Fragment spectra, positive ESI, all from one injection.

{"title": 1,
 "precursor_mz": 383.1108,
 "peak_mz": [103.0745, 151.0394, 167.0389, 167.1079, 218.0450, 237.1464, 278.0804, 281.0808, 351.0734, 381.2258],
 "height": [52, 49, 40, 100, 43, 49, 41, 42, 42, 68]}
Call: No confident match or formula. Elutes at 4.4 min.

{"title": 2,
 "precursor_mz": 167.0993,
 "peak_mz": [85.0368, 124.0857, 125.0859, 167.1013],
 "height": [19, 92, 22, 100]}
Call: Likely formula C8H11N3O ([M+H]+, ion C8H12N3O+). What was isolated is the M+1 isotope of that ion. Elutes at 8.6 min.

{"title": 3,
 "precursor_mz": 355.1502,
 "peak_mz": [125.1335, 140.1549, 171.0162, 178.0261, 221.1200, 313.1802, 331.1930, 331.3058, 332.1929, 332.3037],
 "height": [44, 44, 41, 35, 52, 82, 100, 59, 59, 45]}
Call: Fragments with one fitting formula: 125.1335 C9H17+. Elutes at 5.8 min.

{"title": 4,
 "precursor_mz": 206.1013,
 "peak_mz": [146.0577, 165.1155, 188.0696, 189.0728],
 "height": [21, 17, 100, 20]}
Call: [M+H]+ of C11H12N2O2; a weak lead is Tryptophan, NC(Cc1c[nH]c2ccccc12)C(=O)O or something close to it. What was isolated is the M+1 isotope of that ion. Elutes at 1.4 min.

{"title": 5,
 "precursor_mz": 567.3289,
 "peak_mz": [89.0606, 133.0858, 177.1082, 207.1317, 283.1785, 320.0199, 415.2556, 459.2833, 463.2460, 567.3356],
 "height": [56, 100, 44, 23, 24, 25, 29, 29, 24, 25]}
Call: Fragments with one fitting formula: 89.0606 C4H9O2+. Elutes at 3.5 min.

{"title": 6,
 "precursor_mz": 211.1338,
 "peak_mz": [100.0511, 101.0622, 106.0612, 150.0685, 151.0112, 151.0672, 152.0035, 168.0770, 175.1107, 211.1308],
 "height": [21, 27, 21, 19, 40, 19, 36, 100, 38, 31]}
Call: Ion formula probably C12H19O3+. A better scan would help confirm this. Elutes at 8.6 min.
Annotated peaks: 150.0685 C9H10O2+•; 168.0770 C9H12O3+•; 175.1107 C12H15O+ (2 H2O lost); 211.1308 C12H19O3+ (precursor)

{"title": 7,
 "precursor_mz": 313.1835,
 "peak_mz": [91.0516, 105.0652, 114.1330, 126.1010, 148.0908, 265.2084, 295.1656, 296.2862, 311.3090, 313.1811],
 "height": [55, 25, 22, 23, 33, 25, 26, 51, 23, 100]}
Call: Fragments with one fitting formula: 105.0652 C3H9N2O2+. Elutes at 5.7 min.

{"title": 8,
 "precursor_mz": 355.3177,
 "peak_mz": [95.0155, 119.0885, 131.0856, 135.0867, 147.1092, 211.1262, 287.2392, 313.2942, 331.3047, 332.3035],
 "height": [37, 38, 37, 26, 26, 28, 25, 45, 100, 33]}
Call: Fragments with one fitting formula: 131.0856 C10H11+. Elutes at 6.5 min.

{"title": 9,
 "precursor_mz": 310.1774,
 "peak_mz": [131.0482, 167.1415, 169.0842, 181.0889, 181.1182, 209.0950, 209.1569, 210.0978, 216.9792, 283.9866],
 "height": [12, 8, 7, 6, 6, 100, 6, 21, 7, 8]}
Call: Ion formula probably C20H24NO2+. A better scan would help confirm this. Elutes at 3.6 min.
Annotated peaks: 131.0482 C9H7O+; 209.0950 C15H13O+

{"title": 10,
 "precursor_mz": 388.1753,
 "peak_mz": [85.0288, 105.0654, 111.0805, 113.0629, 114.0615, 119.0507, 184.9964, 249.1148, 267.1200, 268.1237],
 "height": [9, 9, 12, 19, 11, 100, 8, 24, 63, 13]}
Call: Ion formula probably C21H26NO6+. Some main peaks are unassigned, so the spectrum may be mixed. Elutes at 5.1 min.

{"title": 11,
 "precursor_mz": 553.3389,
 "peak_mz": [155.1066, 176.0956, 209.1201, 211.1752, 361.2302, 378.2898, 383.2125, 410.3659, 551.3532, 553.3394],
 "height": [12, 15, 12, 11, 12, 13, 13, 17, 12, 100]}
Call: Not annotated. Elutes at 6.3 min.

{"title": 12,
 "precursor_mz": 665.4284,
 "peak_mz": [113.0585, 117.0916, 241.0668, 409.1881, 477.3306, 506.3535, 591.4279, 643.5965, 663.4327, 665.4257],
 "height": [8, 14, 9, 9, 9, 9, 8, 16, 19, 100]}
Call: Mass differences fit C2H2O3 to 591.4279. Fragments with one fitting formula: 117.0916 C6H13O2+. Elutes at 7.8 min.

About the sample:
Organism: Homo sapiens
Acquired on: maXis
Preparation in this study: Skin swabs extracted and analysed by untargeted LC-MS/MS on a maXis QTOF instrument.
Run details: material: skin swab; clinical group: psoriasis
Project: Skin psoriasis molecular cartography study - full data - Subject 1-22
